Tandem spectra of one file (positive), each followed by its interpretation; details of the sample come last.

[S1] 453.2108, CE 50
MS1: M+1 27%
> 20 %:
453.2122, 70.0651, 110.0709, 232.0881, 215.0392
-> Ion C19H34KN4O6+, likely [M+K]+ of C19H34N4O6; structure open. Likely class: Polypeptides. Another ion of the same compound would help confirm this. (p = 0.89). It comes off at 5.5 min.
Fragment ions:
  70.0651 C4H8N+
  110.0709 C5H8N3+
  232.0881 C17H12O+•
  453.2122 C19H34KN4O6+ (precursor)

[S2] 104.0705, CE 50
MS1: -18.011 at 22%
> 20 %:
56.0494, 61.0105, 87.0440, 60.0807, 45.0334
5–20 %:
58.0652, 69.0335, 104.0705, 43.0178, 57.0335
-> Ion C4H10NO2+, likely [M+H]+ of C4H9NO2; structure open. (p = 0.84). It comes off at 5.5 min.
Ranked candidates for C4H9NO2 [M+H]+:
  (3-aminooxetan-3-yl)methanol, NC1(CO)COC1 0.11
  something else 0.89
Fragment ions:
  43.0178 C2H3O+ (C2H7NO lost)
  45.0334 C2H5O+ (C2H5NO lost)
  56.0494 C3H6N+ (CH4O2 lost)
  57.0335 C3H5O+ (CH5NO lost)
  58.0652 C3H8N+ (CH2O2 lost)
  60.0807 C3H10N+ (CO2 lost)
  69.0335 C4H5O+ (H2O + NH3 lost)
  87.0440 C4H7O2+ (NH3 lost)
  104.0705 C4H10NO2+ (precursor)

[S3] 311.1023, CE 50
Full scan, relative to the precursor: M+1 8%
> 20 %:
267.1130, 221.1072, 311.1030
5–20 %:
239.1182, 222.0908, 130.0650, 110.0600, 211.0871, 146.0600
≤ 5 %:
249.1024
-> Ion C17H15N2O4+, likely [M+H]+ of C17H14N2O4; structure open. (p = 0.73). It comes off at 5.5 min.
Fragment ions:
  110.0600 C6H8NO+
  130.0650 C9H8N+ (C8H7NO4 lost)
  146.0600 C9H8NO+ (C8H7NO3 lost)
  211.0871 C13H11N2O+ (C4H4O3 lost)
  221.1072 C15H13N2+ (C2H2O4 lost)
  222.0908 C15H12NO+ (C2H3NO3 lost)
  239.1182 C15H15N2O+ (C2O3 lost)
  249.1024 C16H13N2O+ (CH2O3 lost)
  267.1130 C16H15N2O2+ (CO2 lost)
  311.1030 C17H15N2O4+ (precursor)

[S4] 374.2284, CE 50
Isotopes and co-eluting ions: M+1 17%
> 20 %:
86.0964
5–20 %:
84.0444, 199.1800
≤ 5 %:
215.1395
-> Tentatively Ile-Ile-Glu, CCC(C)C(N)C(=O)NC(C(=O)NC(CCC(=O)O)C(=O)O)C(C)CC or a related isomer (C17H31N3O6, [M+H]+). (p = 0.51). It comes off at 5.5 min.
Ranked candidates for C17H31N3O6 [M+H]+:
  Ile-Ile-Glu, CCC(C)C(N)C(=O)NC(C(=O)NC(CCC(=O)O)C(=O)O)C(C)CC 0.16
  Leu-Leu-Glu, CC(C)CC(N)C(=O)NC(CC(C)C)C(=O)NC(CCC(=O)O)C(=O)O 0.10
  Ile-Leu-Glu, CCC(C)C(N)C(=O)NC(CC(C)C)C(=O)NC(CCC(=O)O)C(=O)O 0.07
  Leu-Ile-Glu, CCC(C)C(NC(=O)C(N)CC(C)C)C(=O)NC(CCC(=O)O)C(=O)O 0.05
  something else 0.62
Fragment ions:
  84.0444 C4H6NO+
  86.0964 C5H12N+
  199.1800 C11H23N2O+ (C6H9NO5 lost)
  215.1395 C10H19N2O3+ (C7H13NO3 lost)

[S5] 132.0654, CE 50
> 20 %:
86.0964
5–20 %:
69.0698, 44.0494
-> Best ion formula, uncertain: C5H10NO3+. Much of the strong signal is not assigned to this ion. The spectrum may be mixed. It comes off at 5.5 min.

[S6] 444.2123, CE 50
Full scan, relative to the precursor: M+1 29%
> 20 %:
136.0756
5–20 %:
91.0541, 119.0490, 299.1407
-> Likely Tyr-Tyr-Val, CC(C)C(NC(=O)C(Cc1ccc(O)cc1)NC(=O)C(N)Cc1ccc(O)cc1)C(=O)O or a close isomer (C23H29N3O6, [M+H]+). Likely class: Carboxylic acids and derivatives. (p = 0.72). It comes off at 5.5 min.
Ranked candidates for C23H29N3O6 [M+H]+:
  Tyr-Tyr-Val, CC(C)C(NC(=O)C(Cc1ccc(O)cc1)NC(=O)C(N)Cc1ccc(O)cc1)C(=O)O 0.72
  something else 0.28
Fragment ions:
  91.0541 C7H7+
  119.0490 C8H7O+
  136.0756 C8H10NO+

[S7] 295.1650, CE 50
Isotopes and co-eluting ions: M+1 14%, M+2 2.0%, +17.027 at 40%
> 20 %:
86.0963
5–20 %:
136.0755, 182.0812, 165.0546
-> Tentatively H-Leu-Tyr-OH, CC(C)CC(N)C(=O)NC(Cc1ccc(O)cc1)C(=O)O or a related isomer (C15H22N2O4, [M+H]+). Likely class: Carboxylic acids and derivatives. (p = 0.65). It comes off at 5.6 min.
Ranked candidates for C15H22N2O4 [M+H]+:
  H-Leu-Tyr-OH, CC(C)CC(N)C(=O)NC(Cc1ccc(O)cc1)C(=O)O 0.65
  Ile-Tyr, CCC(C)C(N)C(=O)NC(Cc1ccc(O)cc1)C(=O)O 0.11
  something else 0.24
Fragment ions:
  86.0963 C5H12N+
  136.0755 C8H10NO+ (C7H13NO3 lost)
  165.0546 C9H9O3+ (C6H14N2O lost)
  182.0812 C9H12NO3+ (C6H11NO lost)

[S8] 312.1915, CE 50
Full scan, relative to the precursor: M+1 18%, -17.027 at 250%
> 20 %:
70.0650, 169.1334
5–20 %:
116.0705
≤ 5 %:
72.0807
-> Tentatively Pro-Val-Pro, CC(C)C(NC(=O)C1CCCN1)C(=O)N1CCCC1C(=O)O or a related isomer (C15H25N3O4, [M+H]+). Likely class: Carboxylic acids and derivatives. (p = 0.64). It comes off at 5.6 min.
Ranked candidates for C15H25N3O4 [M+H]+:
  Pro-Val-Pro, CC(C)C(NC(=O)C1CCCN1)C(=O)N1CCCC1C(=O)O 0.64
  Val-pro-pro, CC(C)C(N)C(=O)N1CCCC1C(=O)N1CCCC1C(=O)O 0.06
  something else 0.30
Fragment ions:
  70.0650 C4H8N+
  72.0807 C4H10N+
  116.0705 C5H10NO2+ (C10H16N2O2 lost)
  169.1334 C9H17N2O+ (C6H9NO3 lost)

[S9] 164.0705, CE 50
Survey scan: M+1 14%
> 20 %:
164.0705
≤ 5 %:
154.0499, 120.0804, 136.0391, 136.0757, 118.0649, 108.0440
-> Ion formula C9H10NO2+; adduct and structure open. Likely class: Pyridines and derivatives. (p = 1.00). It comes off at 5.6 min.
Ranked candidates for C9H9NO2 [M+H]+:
  2-cyclopropylpyridine-4-carboxylic acid, O=C(O)c1ccnc(C2CC2)c1 0.19
  something else 0.81
Fragment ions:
  108.0440 C6H6NO+ (C3H4O lost)
  118.0649 C8H8N+ (CH2O2 lost)
  120.0804 C8H10N+ (CO2 lost)
  136.0391 C7H6NO2+ (C2H4 lost)
  136.0757 C8H10NO+ (CO lost)
  164.0705 C9H10NO2+ (precursor)

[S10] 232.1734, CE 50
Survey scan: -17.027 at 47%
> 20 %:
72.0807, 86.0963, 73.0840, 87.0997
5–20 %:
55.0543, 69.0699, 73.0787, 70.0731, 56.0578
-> Tentatively ValylIsoleucine, CCC(C)C(NC(=O)C(N)C(C)C)C(=O)O or a related isomer (C11H22N2O3, [M+H]+). Likely class: Carboxylic acids and derivatives. What was isolated is the M+1 isotope of that ion. (p = 0.51). It comes off at 5.6 min.

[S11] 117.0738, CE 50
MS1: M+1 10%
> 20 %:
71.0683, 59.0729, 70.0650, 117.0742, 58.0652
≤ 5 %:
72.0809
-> Ion formula C5H10NO2+; adduct and structure open. What was isolated is the M+1 isotope of that ion. It comes off at 5.6 min.

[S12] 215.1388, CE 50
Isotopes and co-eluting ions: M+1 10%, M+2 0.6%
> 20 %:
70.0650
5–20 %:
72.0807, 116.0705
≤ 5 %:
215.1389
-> Likely H-Pro-Val-OH, CC(C)C(NC(=O)C1CCCN1)C(=O)O or a close isomer (C10H18N2O3, [M+H]+). Likely class: Carboxylic acids and derivatives. (p = 0.78). It comes off at 5.6 min.
Ranked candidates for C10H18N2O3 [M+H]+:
  H-Pro-Val-OH, CC(C)C(NC(=O)C1CCCN1)C(=O)O 0.78
  something else 0.22
Fragment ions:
  70.0650 C4H8N+ (C6H11NO3 lost)
  72.0807 C4H10N+ (C6H9NO3 lost)
  116.0705 C5H10NO2+ (C5H9NO lost)
  215.1389 C10H19N2O3+ (precursor)

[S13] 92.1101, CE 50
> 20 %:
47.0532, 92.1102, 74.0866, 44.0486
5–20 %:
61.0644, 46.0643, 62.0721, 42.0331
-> Mass differences fit C2H7N to 47.0532. It comes off at 5.6 min.

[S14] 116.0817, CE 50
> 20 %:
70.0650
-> Ion C4H10N3O+, likely [M+H]+ of C4H9N3O; structure open. The spectrum may be mixed. It comes off at 5.6 min.

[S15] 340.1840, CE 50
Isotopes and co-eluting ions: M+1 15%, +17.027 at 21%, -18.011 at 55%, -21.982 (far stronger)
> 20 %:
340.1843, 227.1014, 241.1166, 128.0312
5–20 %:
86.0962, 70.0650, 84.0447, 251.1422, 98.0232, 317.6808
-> Ion C14H27N3NaO5+, likely [M+Na]+ of C14H27N3O5; structure open. (p = 0.94). It comes off at 5.6 min.
Fragment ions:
  70.0650 C4H8N+
  84.0447 C4H6NO+
  86.0962 C5H12N+
  98.0232 C4H4NO2+
  128.0312 C3H7NNaO3+
  241.1166 C9H18N2NaO4+ (C5H9NO lost)
  340.1843 C14H27N3NaO5+ (precursor)

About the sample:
Sample origin: Escherichia coli
Mass spectrometer: Thermo Orbitrap Exploris 240
Material: culture supernatant
Dose: 4x MIC
Time: 2 h
Strain: clinical isolate
Title: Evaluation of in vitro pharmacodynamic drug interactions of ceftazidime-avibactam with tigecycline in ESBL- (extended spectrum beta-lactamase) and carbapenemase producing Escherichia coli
